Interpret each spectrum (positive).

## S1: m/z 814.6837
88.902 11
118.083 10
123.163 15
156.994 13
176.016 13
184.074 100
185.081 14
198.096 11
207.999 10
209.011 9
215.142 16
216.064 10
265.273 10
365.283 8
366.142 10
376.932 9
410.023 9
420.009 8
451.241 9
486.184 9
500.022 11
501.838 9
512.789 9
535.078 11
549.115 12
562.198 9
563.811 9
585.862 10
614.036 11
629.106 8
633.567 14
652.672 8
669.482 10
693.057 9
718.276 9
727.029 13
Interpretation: Best ion formula, uncertain: C47H94N2O6P+. What was isolated is the M+1 isotope of that ion. Observed at 6.5 min.

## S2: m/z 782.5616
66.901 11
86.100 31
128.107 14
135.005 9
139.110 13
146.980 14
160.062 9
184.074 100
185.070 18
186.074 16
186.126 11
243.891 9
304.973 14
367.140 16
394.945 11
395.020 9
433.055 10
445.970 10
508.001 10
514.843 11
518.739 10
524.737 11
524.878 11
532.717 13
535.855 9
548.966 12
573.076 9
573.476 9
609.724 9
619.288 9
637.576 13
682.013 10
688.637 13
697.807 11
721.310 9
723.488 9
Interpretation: Best ion formula, uncertain: C44H81NO8P+. This scan alone may not settle the call. Observed at 7.2 min.

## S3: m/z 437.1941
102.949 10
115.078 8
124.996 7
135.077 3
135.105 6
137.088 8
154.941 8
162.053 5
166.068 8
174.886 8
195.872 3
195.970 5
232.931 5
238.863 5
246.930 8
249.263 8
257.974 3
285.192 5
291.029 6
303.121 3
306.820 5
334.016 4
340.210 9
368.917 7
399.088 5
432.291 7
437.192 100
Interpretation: Best ion formula, uncertain: C24H30NaO6+. This scan alone may not settle the call. Observed at 6.1 min.

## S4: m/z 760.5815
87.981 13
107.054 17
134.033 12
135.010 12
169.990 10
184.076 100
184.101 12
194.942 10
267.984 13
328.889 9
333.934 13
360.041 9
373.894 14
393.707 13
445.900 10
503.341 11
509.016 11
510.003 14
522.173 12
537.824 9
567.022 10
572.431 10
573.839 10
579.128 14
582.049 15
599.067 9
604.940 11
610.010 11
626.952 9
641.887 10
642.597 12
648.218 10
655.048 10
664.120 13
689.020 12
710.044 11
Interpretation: Probably PC 34:1, C42H82NO8P, as [M+H]+. Much of the strong signal is not assigned to this ion. Observed at 6.4 min.

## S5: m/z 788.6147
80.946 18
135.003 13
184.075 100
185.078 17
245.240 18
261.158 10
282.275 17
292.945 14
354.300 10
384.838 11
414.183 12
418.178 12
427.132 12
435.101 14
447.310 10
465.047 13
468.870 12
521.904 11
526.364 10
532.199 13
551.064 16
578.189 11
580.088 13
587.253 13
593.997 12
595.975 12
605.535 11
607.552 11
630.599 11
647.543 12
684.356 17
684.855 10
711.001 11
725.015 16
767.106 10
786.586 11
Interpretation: Probably PC 36:1, C44H86NO8P, as [M+H]+. Observed at 6.3 min.

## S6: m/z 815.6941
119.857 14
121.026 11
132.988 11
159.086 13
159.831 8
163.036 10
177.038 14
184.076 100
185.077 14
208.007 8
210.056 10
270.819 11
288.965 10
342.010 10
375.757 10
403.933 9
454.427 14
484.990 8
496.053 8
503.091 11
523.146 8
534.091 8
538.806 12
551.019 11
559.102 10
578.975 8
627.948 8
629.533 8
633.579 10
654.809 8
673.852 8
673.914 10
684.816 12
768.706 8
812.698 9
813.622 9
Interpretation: Best ion formula, uncertain: C47H96N2O6P+. This scan alone may not settle the call. Observed at 6.4 min.

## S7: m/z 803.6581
50.008 12
97.099 12
106.050 9 C3H8NO3+
107.084 10 C8H11+
127.983 10
176.074 9
184.074 100
185.078 10
186.069 9
216.079 9
269.068 6
327.948 7
339.942 8
352.271 7
395.352 7
400.010 6
440.417 11
513.356 7
515.168 7
526.163 7
526.980 6
535.994 8
540.971 8
557.856 6
567.873 10
591.901 8
661.604 10
662.617 12 C39H85NO4P+
663.596 7
680.835 7
685.860 9
715.036 7
721.055 10
771.313 6
798.652 8
803.652 7 C45H92N2O7P+ precursor
Interpretation: Best ion formula, uncertain: C45H92N2O7P+. Observed at 6.9 min.

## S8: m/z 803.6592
100.008 15
126.059 13
154.019 9
168.033 9
176.085 9
184.074 100
187.063 9
213.153 10
216.971 9
233.016 10
281.025 10
357.891 13
395.242 10
405.032 12
422.887 11
434.932 13
454.826 13
465.885 12
488.138 10
512.920 11
522.086 10
531.911 8
538.847 10
549.093 9
562.510 15
566.998 12
574.982 10
612.989 12
647.656 15
648.050 9
652.994 10
661.609 11
662.317 9
672.985 10
706.663 10 C45H88NO4+ loss of H4NO3P
727.996 10
Interpretation: Best ion formula, uncertain: C45H92N2O7P+. Observed at 6.5 min.

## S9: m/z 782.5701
62.047 9
86.096 9 C5H12N+
98.989 12
125.012 16
141.068 13
146.983 14 C4H4O4P+
184.075 100
253.015 9
277.212 14
280.975 10
301.149 8
314.088 10
362.921 8
364.300 10 C26H38N+
377.994 9
428.115 10
441.081 9
465.322 8
501.228 9
528.108 11
566.993 8
575.731 12
577.523 8
582.183 10
599.492 9
600.505 14 C35H71NO4P+
605.552 11 C39H73O4+
607.376 11
631.973 9
645.603 8
722.529 10
723.486 13
723.500 8 C41H72O8P+ loss of C3H9N
726.501 10 C40H73NO8P+ loss of C4H8
727.716 8
782.570 9 C44H81NO8P+ precursor
Interpretation: Probably PC 36:4, C44H80NO8P, as [M+H]+. Estimated probability 0.74. Observed at 7.4 min.

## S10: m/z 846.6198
95.086 13 C7H11+
120.081 11 C8H10N+
124.998 11 C2H6O4P+
149.132 9 C11H17+
152.975 12
162.988 10 C4H3O7+
184.074 100
185.079 12
186.074 9 C8H12NO4+
204.089 10
233.022 12
270.956 14
272.985 9
283.027 9
341.307 10
352.219 12
353.216 10
366.135 9
367.102 10
445.026 13
473.358 15
484.455 10
504.352 13
519.069 9
542.799 16
584.818 11
587.152 11
588.270 10
590.606 9
656.039 12
660.598 10 C39H83NO4P+
661.615 22 C43H81O4+
662.607 18 C42H80NO4+
664.856 10
808.078 10
809.587 10
Interpretation: Probably PS 40:1, C46H88NO10P, as [M+H]+. Estimated probability 0.74. Observed at 7.5 min.

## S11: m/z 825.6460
86.094 10
138.058 10
139.052 8 C4H12O3P+
184.074 100
185.067 9 C4H14N2O4P+
186.076 9
204.083 10
247.018 9
253.262 8 C16H33N2+
332.968 10
348.933 9
404.876 10
486.729 9
506.212 10
511.350 8
544.041 9
569.566 10 C40H73O+
576.284 10
576.556 10
577.979 10
601.029 10
640.522 8 C34H75NO7P+
642.813 8
673.795 9
689.642 8
713.225 8
723.486 9
755.349 8
755.578 9 C46H80N2O4P+ loss of CH10O3
765.501 9
765.605 10
766.573 15 C44H81NO7P+ loss of C3H9N
794.580 8
813.676 10
822.034 9
825.641 21 C47H90N2O7P+ precursor
Interpretation: Best ion formula, uncertain: C47H90N2O7P+. Observed at 7.7 min.

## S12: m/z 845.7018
124.996 12 C4HN2O3+
147.018 8
167.156 9
184.076 100
185.075 8
186.069 12
204.086 9
248.959 8
256.184 13
323.332 9 C22H43O+
334.980 11
339.287 8 C21H39O3+
359.996 10
366.135 8
397.962 8
409.215 8
424.974 9
452.865 9
467.448 8
506.283 11
507.290 8
507.949 10
513.735 10
523.150 10
566.964 9
605.555 8 C38H73N2O3+
659.614 8
660.593 14
661.614 29 C43H81O4+
661.665 9
662.616 8
662.701 9
709.445 8
722.482 8
840.673 8
842.524 8
Interpretation: Tentatively the lipid PC O-40:2 (C48H94NO7P, [M+NH4]+). This scan alone may not settle the call. Estimated probability 0.59. Observed at 7.7 min.

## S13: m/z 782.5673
86.092 8
112.873 5
125.008 7
130.835 8
139.010 7
146.979 6
161.098 6
173.080 6 C8H13O4+
184.074 100
185.073 12
244.985 7 C8H6O7P+
267.281 7
287.142 5 C21H19O+
297.216 7 C14H34O4P+
335.038 6
379.933 7
399.204 6
454.071 5
501.032 7
530.362 5 C28H53NO6P+
538.708 6
561.883 6
577.506 6
579.552 5 C41H71O+
590.003 6
599.503 9 C39H67O4+
599.548 6 C37H76O3P+
600.537 6
662.465 8
690.512 5
711.495 5 C40H72O8P+ loss of C4H9N
722.775 6
723.489 10 C41H72O8P+ loss of C3H9N
724.488 6 C40H71NO8P+ loss of C4H10
769.383 5
774.580 7
Interpretation: Probably PC 36:4, C44H80NO8P, as [M+H]+. Estimated probability 0.90. Observed at 7.9 min.

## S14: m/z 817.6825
86.098 7
98.987 11
111.116 9 C8H15+
135.001 6
138.055 7 C7H8NO2+
148.015 7 C4H7NO3P+
161.004 11
184.075 100
185.080 15
187.085 8
206.090 5
235.215 9 C15H27N2+
265.244 7
302.974 8
328.953 6
329.029 8
356.223 7 C22H30NO3+
371.173 6
439.963 8
441.156 7
474.336 7 C25H49NO5P+
500.712 10
509.172 6
597.001 11
598.225 7
599.067 5
608.807 8
610.795 6
613.988 8
633.558 11 C37H78O5P+
641.055 6
674.605 7 C43H80NO4+
676.646 7
681.905 7
799.648 6
815.712 6
Interpretation: Tentatively the lipid PC O-38:2 (C46H90NO7P, [M+NH4]+). This scan alone may not settle the call. Estimated probability 0.67. Observed at 6.7 min.

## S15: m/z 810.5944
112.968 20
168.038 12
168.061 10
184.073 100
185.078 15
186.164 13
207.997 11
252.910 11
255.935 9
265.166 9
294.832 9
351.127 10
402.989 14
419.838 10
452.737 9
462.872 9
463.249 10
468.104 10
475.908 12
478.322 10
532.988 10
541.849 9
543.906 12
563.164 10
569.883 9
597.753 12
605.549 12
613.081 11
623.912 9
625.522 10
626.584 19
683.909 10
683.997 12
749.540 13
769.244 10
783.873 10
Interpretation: The ion is C46H85NO8P+. This scan alone may not settle the call. Observed at 7.2 min.

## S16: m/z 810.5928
110.051 7
146.981 14
166.060 8
184.074 100
185.075 6
190.027 7
207.998 11 C5H7NO6P+
235.075 8 C16H11O2+
264.267 8 C18H34N+
312.308 6
314.768 7
339.283 9
340.287 7
361.278 8
366.177 7
375.075 7
429.852 6
451.913 8
465.348 6 C28H50O3P+
517.970 8
576.876 7
605.541 6
606.549 8
625.245 7
625.508 8
627.533 7 C41H71O4+
629.539 7
630.740 11
662.547 7
673.661 7
708.932 7
726.516 8 C44H73NO5P+ loss of C2H12O3
744.099 7
750.499 8
808.581 8
810.593 8 C46H85NO8P+ precursor
Interpretation: Probably PC 38:4, C46H84NO8P, as [M+H]+. This scan alone may not settle the call. Estimated probability 0.73. Observed at 7.7 min.

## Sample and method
Instrument: maXis
Run type: blank
Project: 3D WinCF Tubes
Repository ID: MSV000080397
